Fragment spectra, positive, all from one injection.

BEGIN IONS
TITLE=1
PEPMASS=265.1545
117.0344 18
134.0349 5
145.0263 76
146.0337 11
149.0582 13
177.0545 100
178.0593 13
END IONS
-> Best ion formula, uncertain: C14H21N2O3+. The call may need more than this one scan. Retention time: 123 s.

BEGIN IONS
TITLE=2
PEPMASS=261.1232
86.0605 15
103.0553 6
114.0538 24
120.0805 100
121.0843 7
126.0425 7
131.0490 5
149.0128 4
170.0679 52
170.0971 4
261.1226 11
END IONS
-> Likely cyclo(Phe-4-Hyp), O=C1C(Cc2ccccc2)N=C(O)C2CC(O)CN12 (C14H16N2O3, [M+H]+). (p = 0.71). Retention time: 183 s.
Possible structures for C14H16N2O3 [M+H]+ (probability): cyclo(Phe-4-Hyp), O=C1C(Cc2ccccc2)N=C(O)C2CC(O)CN12 (71%); cyclo(-L-Phe-D-6-Hyp), O=C1C(Cc2ccccc2)N=C(O)C2(O)CCCN12 (10%); not listed (19%)
Annotated peaks: m/z 86.0605 C4H8NO+ (C10H9NO2 lost); m/z 120.0805 C8H10N+ phenylalanine immonium; m/z 131.0490 C9H7O+ (C5H10N2O2 lost); m/z 170.0679 C7H10N2O3+•; m/z 170.0971 C12H12N+ (C2H5NO3 lost); m/z 261.1226 C14H17N2O3+ precursor

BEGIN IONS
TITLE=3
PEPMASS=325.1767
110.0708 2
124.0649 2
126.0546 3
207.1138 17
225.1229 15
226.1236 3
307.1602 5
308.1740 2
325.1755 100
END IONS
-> Small ions: 126.0546 C6H8NO2+, 110.0708 C5H8N3+. Formula: undetermined. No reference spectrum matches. Retention time: 192 s.

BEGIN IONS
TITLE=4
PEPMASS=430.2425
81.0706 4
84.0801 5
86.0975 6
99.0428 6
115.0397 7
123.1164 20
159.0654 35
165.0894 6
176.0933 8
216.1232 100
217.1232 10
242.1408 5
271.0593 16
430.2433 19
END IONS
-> Likely COC(=O)CCC(=O)OCCN1C(C)(C)CC(OC(=O)CCC(=O)OC)CC1(C)C (C21H35NO8, [M+H]+). Class: Carboxylic acids and derivatives. (p = 0.77). Retention time: 234 s.
Possible structures for C21H35NO8 [M+H]+ (probability): COC(=O)CCC(=O)OCCN1C(C)(C)CC(OC(=O)CCC(=O)OC)CC1(C)C (77%); not listed (23%)
Annotated peaks: m/z 81.0706 C6H9+; m/z 84.0801 C5H10N+ tetrahydropyridinium (piperidine type); m/z 115.0397 C5H7O3+ (*C(=O)CCC(=O)OC); m/z 123.1164 C9H15+; m/z 159.0654 C7H11O4+ (*CCOC(=O)CCC(=O)OC); m/z 216.1232 C10H18NO4+; m/z 430.2433 C21H36NO8+ precursor

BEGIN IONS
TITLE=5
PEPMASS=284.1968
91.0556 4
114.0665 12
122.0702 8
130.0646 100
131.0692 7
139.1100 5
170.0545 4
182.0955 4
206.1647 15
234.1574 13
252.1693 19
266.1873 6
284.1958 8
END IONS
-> Neutral losses: CH4O to 252.1693. Tentative formulas, best first: C14H26N3O3+ 0.88. Top candidate: [M+H]+ of C14H25N3O3. Under C14H26N3O3+: assigned ions: 252.1693 C13H22N3O2+, 206.1647 C12H20N3+, 130.0646 C9H8N+, 122.0702 C6H8N3+, 114.0665 C4H8N3O+. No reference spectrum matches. Retention time: 239 s.

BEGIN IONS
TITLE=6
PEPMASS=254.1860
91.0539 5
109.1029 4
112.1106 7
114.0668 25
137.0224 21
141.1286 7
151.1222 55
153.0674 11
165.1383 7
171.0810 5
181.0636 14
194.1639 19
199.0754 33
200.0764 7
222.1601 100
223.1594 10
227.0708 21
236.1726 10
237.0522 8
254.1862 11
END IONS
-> Best ion formula, uncertain: C13H24N3O2+. The call may need more than this one scan. (p = 0.62). Retention time: 265 s.
Annotated peaks: m/z 91.0539 C7H7+ (C6H17N3O2 lost); m/z 114.0668 C4H8N3O+ (C9H16O lost); m/z 151.1222 C9H15N2+ (C4H9NO2 lost); m/z 165.1383 C10H17N2+ (C3H7NO2 lost); m/z 222.1601 C12H20N3O+ (CH4O lost); m/z 254.1862 C13H24N3O2+ precursor

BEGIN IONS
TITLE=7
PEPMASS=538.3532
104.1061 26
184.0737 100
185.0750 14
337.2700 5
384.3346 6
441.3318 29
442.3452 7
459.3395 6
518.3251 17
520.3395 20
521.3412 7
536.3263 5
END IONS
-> Ion C26H53NO8P+, likely [M+H]+ of C26H52NO8P; structure open. (p = 0.94). Retention time: 354 s.
Annotated peaks: m/z 104.1061 C5H14NO+; m/z 184.0737 C5H15NO4P+; m/z 441.3318 C22H50O6P+ (C4H3NO2 lost); m/z 442.3452 C25H49NO3P+ (CH4O5 lost); m/z 520.3395 C26H51NO7P+ (H2O lost)

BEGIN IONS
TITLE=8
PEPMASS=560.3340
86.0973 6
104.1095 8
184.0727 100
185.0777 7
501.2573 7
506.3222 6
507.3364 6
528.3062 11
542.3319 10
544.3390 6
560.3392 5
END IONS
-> Ion C28H51NO8P+, likely [M+H]+ of C28H50NO8P; structure open. Class: Glycerophospholipids. (p = 0.96). Retention time: 360 s.
Annotated peaks: m/z 184.0727 C5H15NO4P+; m/z 506.3222 C25H49NO7P+ (C3H2O lost); m/z 528.3062 C27H47NO7P+ (CH4O lost); m/z 560.3392 C28H51NO8P+ precursor

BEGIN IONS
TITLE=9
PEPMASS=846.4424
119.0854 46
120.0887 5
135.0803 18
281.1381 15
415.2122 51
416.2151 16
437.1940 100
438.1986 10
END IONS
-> Small ions: 135.0803 C9H11O+, 119.0854 C9H11+. Formula: undetermined. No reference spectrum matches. Retention time: 379 s.

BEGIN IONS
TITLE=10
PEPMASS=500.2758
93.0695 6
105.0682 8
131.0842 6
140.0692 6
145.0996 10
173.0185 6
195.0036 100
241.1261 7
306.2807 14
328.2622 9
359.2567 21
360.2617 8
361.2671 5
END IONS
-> Probably LPE 18:2, C23H44NO7P, as [M+Na]+. A better scan would help confirm this. (p = 0.78). Retention time: 390 s.
Annotated peaks: m/z 93.0695 C7H9+; m/z 195.0036 C3H9NaO6P+; m/z 328.2622 C22H34NO+ (CH10NaO6P lost)

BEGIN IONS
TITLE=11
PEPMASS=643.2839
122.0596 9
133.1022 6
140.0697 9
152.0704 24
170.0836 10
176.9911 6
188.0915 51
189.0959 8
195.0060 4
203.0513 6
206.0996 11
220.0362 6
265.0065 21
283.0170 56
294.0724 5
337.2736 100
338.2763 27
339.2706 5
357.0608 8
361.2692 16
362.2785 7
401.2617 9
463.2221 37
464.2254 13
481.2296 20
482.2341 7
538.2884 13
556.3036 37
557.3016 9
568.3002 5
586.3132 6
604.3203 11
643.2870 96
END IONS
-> Ion C29H49NaO12P+, likely [M+Na]+ of C29H49O12P; structure open. Retention time: 397 s.

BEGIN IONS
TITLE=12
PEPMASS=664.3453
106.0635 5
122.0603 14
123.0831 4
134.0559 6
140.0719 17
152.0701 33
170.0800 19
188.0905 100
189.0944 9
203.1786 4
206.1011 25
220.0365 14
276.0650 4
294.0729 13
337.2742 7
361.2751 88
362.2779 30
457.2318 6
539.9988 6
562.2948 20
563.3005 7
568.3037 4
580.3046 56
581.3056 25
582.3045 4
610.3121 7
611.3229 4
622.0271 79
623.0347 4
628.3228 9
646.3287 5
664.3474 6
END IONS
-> Ion C31H55NO12P+, likely [M+H]+ of C31H54NO12P; structure open. (p = 0.80). Retention time: 399 s.
Possible structures for C31H54NO12P [M+H]+ (probability): CCCCCC=CCC=CCC=CCC=CCCCC(=O)OC(CO)COP(=O)(O)OCCNCC1(O)OCC(O)C(O)C1O (in silico) (13%); CCCCCC=CCC=CCC=CCC=CCCCC(=O)OCC(O)COP(=O)(O)OCCNCC1(O)OCC(O)C(O)C1O (in silico) (6%); not listed (81%)
Annotated peaks: m/z 122.0603 C7H8NO+; m/z 152.0701 C8H10NO2+; m/z 170.0800 C8H12NO3+; m/z 203.1786 C15H23+; m/z 206.1011 C8H16NO5+; m/z 220.0365 C7H11NO5P+; m/z 276.0650 C17H10NO3+; m/z 294.0729 C10H17NO7P+; m/z 337.2742 C21H37O3+; m/z 568.3037 C29H47NO8P+ (C2H8O4 lost); m/z 580.3046 C30H47NO8P+ (CH8O4 lost); m/z 582.3045 C26H49NO11P+ (C5H6O lost); m/z 610.3121 C31H49NO9P+ (3 H2O lost); m/z 628.3228 C31H51NO10P+ (2 H2O lost); m/z 664.3474 C31H55NO12P+ precursor

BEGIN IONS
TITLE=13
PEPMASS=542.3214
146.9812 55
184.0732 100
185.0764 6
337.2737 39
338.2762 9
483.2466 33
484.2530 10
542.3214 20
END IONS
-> Best ion formula, uncertain: C26H50NNaO7P+. (p = 0.87). Retention time: 403 s.
Annotated peaks: m/z 146.9812 C2H5NaO4P+; m/z 337.2737 C21H37O3+; m/z 483.2466 C23H41NaO7P+ (C3H9N lost); m/z 542.3214 C26H50NNaO7P+ precursor

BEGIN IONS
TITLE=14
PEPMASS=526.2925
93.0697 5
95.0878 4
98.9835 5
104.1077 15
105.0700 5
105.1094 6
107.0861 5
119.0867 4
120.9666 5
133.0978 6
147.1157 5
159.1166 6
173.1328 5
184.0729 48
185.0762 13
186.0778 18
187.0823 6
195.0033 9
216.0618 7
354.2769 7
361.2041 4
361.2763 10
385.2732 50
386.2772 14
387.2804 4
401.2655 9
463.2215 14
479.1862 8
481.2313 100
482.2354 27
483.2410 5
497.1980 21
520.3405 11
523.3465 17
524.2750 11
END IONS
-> Best ion formula, uncertain: C27H45NO7P+. A better scan would help confirm this. Retention time: 408 s.

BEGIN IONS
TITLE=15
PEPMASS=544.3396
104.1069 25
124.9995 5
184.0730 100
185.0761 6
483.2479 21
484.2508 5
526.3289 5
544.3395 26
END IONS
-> Probably LPC 20:4, C28H50NO7P, as [M+H]+. (p = 0.73). Retention time: 409 s.
Annotated peaks: m/z 104.1069 C5H14NO+; m/z 124.9995 C2H6O4P+; m/z 184.0730 C5H15NO4P+; m/z 526.3289 C28H49NO6P+ (H2O lost); m/z 544.3395 C28H51NO7P+ precursor

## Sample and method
Source given for the study: food metagenome
Instrument: maXis
Preparation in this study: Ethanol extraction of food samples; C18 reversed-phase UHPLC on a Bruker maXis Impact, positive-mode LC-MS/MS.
Food group: Other_meats_based_zoo
Method: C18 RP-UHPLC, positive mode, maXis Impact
Material: chicken 16lbs healthy adult original zoo #50
Extract: ethanol
Study: GFOP - Food - Plate15 grain
MassIVE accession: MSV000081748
